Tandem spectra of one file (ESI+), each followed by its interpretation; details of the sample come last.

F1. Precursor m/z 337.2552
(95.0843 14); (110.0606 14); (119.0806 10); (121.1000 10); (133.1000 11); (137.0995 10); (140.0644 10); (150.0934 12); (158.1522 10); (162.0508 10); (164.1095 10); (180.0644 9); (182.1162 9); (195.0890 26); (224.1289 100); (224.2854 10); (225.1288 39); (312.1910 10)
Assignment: Tentative composition C20H34NO3+. What was isolated is the M+1 isotope of that ion. tR 504 s.

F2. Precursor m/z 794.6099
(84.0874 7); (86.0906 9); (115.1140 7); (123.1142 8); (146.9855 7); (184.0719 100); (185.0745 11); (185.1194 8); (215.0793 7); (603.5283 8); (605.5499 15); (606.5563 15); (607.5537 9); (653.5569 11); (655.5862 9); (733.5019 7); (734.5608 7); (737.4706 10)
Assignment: Likely formula C46H84NO7P ([M+H]+, ion C46H85NO7P+). This scan alone may not settle the call. tR 534 s.
Annotated peaks: m/z 605.5499 C39H73O4+

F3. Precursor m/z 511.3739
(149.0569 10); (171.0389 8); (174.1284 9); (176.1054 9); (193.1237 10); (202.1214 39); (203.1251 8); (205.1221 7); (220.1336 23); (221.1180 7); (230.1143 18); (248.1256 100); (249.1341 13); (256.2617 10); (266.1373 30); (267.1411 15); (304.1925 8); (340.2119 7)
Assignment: Tentative composition C28H51N2O6+. Another ion of the same compound would help confirm this. tR 535 s.
Annotated peaks: m/z 340.2119 C18H30NO5+ | m/z 266.1373 C14H20NO4+ | m/z 256.2617 C16H34NO+ | m/z 249.1341 C11H21O6+ | m/z 248.1256 C14H18NO3+ | m/z 221.1180 C13H17O3+ | m/z 220.1336 C13H18NO2+ | m/z 205.1221 C13H17O2+ | m/z 202.1214 C13H16NO+ | m/z 176.1054 C11H14NO+ | m/z 174.1284 C12H16N+ | m/z 171.0389 C6H7N2O4+

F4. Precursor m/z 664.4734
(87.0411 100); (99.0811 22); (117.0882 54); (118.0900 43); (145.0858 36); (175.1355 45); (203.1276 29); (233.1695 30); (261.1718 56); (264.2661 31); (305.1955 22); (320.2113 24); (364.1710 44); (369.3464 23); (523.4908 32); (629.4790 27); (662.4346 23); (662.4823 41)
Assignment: By mass alone: 99.0811 C6H11O+. tR 576 s.

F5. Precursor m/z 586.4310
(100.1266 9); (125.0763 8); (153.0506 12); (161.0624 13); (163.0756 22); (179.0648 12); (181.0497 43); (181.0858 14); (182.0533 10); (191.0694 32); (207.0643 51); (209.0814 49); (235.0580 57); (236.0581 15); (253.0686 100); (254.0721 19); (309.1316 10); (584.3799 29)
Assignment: Likely formula C32H56O8 ([M+NH4]+, ion C32H60NO8+). tR 577 s.
Annotated peaks: m/z 309.1316 C16H21O6+ | m/z 253.0686 C12H13O6+ | m/z 235.0580 C12H11O5+ | m/z 209.0814 C11H13O4+ | m/z 207.0643 C11H11O4+ | m/z 191.0694 C11H11O3+ | m/z 181.0858 C10H13O3+ | m/z 181.0497 C9H9O4+ | m/z 163.0756 C10H11O2+

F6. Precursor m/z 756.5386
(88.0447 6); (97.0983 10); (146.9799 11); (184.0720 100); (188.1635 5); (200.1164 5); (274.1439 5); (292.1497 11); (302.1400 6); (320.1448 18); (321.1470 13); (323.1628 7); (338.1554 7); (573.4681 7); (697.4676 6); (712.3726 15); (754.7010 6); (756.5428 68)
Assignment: Formula candidates: C43H75NNaO8+ (score 0.08, explains 77%). tR 686 s.

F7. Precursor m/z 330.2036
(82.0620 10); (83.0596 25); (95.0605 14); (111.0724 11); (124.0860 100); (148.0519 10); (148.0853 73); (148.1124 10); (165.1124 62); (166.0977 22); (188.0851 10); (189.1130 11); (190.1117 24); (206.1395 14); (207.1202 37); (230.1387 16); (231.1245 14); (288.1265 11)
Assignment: By mass alone: 148.1124 C10H14N+, 95.0605 C5H7N2+. tR 791 s.

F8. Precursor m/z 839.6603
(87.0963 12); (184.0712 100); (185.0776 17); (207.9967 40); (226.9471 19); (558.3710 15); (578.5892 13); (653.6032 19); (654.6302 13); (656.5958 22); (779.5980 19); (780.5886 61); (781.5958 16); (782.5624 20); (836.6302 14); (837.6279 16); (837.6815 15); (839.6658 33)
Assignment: Tentative composition C48H92N2O7P+. This scan alone may not settle the call. tR 798 s.

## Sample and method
Source given for the study: Homo sapiens
MS platform: maXis
Preparation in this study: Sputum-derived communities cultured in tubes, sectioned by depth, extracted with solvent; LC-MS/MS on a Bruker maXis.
This injection: material: sputum culture section
Study: 3D WinCF Tubes
Tags: cystic fibrosis
